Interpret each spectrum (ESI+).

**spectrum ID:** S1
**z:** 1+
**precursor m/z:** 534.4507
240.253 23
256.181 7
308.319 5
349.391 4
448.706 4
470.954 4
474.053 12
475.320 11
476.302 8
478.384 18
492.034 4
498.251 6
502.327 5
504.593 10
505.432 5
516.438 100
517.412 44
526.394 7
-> Best ion formula, uncertain: C33H60NO4+. This scan alone may not settle the call. Elutes at 15.6 min.

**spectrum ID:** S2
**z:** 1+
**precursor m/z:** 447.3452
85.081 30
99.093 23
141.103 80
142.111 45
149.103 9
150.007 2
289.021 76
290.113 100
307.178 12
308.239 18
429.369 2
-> Best ion formula, uncertain: C28H47O4+. This scan alone may not settle the call. Some main peaks are unassigned, so the spectrum may be mixed. Elutes at 15.8 min.

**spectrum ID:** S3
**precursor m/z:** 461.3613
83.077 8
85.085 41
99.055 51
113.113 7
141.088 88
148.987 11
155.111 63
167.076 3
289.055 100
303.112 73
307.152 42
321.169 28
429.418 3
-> The ion is C29H49O4+. This scan alone may not settle the call. Some main peaks are unassigned, so the spectrum may be mixed. Elutes at 16.2 min.

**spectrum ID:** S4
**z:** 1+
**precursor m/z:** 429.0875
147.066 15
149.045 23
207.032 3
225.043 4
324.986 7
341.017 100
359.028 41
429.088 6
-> Likely siloxane background ion. Elutes at 16.2 min.

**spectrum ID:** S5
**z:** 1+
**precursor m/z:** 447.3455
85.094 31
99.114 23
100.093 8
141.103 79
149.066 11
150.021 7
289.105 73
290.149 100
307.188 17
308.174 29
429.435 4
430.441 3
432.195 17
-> Best ion formula, uncertain: C28H47O4+. This scan alone may not settle the call. Some main peaks are unassigned, so the spectrum may be mixed. Elutes at 16.4 min.

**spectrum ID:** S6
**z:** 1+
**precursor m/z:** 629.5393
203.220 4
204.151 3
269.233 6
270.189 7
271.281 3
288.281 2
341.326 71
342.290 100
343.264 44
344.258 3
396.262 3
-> Best ion formula, uncertain: C41H71O4+. The selected precursor is its M+2 isotope peak. Elutes at 17.0 min.

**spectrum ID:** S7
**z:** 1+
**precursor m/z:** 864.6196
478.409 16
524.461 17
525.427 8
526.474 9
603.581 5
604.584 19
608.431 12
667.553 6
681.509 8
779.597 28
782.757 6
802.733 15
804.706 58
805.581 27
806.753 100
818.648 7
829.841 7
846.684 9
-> Best ion formula, uncertain: C46H90NO11S+. This scan alone may not settle the call. Some main peaks are unassigned, so the spectrum may be mixed. Elutes at 17.2 min.

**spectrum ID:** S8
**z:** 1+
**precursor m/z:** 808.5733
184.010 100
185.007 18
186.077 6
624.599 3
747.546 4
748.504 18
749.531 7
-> Best ion formula, uncertain: C46H81NO8P+. The selected precursor is its M+2 isotope peak. Elutes at 17.4 min.

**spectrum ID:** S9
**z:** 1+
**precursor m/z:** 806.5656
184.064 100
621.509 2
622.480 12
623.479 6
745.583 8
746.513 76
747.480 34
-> Likely the lipid PC 38:6 (C46H80NO8P, [M+H]+). This scan alone may not settle the call. Elutes at 17.4 min.
Peak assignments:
622.480: C33H69NO7P+
623.479: C37H68O5P+
746.513: C43H73NO7P+ loss of C3H8O

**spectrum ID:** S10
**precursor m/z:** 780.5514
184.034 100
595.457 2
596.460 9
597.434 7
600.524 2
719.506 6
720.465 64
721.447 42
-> Best ion formula, uncertain: C44H79NO8P+. Some main peaks are unassigned, so the spectrum may be mixed. Elutes at 17.6 min.

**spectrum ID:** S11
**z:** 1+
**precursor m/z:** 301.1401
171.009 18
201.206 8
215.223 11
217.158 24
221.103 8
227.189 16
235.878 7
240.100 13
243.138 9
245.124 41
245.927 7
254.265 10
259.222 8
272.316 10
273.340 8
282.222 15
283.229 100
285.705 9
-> Best ion formula, uncertain: C16H22NaO4+. Elutes at 17.9 min.

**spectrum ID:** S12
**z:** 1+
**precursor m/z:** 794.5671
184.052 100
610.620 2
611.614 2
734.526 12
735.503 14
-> Best ion formula, uncertain: C45H81NO8P+. Elutes at 17.9 min.
Peak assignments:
734.526: C43H75O7P+•

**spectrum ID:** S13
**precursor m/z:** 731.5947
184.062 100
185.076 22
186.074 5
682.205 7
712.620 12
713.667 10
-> Tentatively the lipid SM 36:2;O2 (C41H81N2O6P, [M+H]+). The selected precursor is its M+2 isotope peak. Elutes at 18.4 min.

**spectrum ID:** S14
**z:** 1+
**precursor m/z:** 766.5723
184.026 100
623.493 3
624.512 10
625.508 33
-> Best ion formula, uncertain: C44H81NO7P+. This scan alone may not settle the call. Some main peaks are unassigned, so the spectrum may be mixed. Elutes at 18.4 min.

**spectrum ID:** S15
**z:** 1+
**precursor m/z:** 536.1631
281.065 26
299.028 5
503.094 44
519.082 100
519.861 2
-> Likely siloxane background ion. This scan alone may not settle the call. Elutes at 18.5 min.

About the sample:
Sample origin: Homo sapiens
Preparation in this study: Modified Folch chloroform/methanol extraction of 25 µL plasma; reversed-phase CSH C18 LC with positive ESI on an LTQ Orbitrap Velos; Agilent 6560 IM-QTOF also used.
Study design: Plasma lipidomics of two patient cohorts sampled before and one hour after an intervention: exercise treadmill testing or a planned myocardial infarction. Each patient serves as their own control.
Run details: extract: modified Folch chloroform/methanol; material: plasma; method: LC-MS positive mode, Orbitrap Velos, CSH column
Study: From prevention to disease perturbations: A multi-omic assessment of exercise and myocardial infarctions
